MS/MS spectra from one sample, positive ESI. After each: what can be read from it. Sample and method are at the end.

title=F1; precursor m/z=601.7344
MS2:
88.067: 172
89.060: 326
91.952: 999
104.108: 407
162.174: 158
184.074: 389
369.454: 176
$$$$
Fragments with one fitting formula: 104.108 C5H14NO+, 89.060 C4H9O2+. Possible markers: 104.108 (choline), 89.060 (polyethylene glycol unit). Formula: undetermined. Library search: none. Elutes at 4.0 min. Collision energy 27.5.

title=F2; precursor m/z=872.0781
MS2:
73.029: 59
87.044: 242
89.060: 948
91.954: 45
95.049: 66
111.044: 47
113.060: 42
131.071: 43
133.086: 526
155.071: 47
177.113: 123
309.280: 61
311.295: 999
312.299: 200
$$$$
Fragments with one fitting formula: 89.060 C4H9O2+, 87.044 C4H7O2+, 73.029 C3H5O2+. Possible markers: 89.060 (polyethylene glycol unit). Formula: undetermined. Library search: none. Elutes at 4.0 min. Collision energy 27.5.

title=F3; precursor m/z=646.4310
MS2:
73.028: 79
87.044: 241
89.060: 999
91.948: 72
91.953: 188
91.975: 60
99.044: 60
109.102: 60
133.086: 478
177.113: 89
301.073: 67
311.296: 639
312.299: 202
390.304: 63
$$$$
Fragments with one fitting formula: 109.102 C8H13+, 89.060 C4H9O2+, 87.044 C4H7O2+, 73.028 C3H5O2+. Possible markers: 89.060 (polyethylene glycol unit). Tentative formulas, best first: C37H60NO8+ 0.19. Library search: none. Elutes at 4.0 min. Collision energy 27.5.

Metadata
Organism or sample type: Mus musculus
MS platform: Thermo Q Exactive Orbitrap
Material: blood plasma
Medium: control diet
Treatment: vehicle
Run details: diet: ctrl; sample source: Plasma
Data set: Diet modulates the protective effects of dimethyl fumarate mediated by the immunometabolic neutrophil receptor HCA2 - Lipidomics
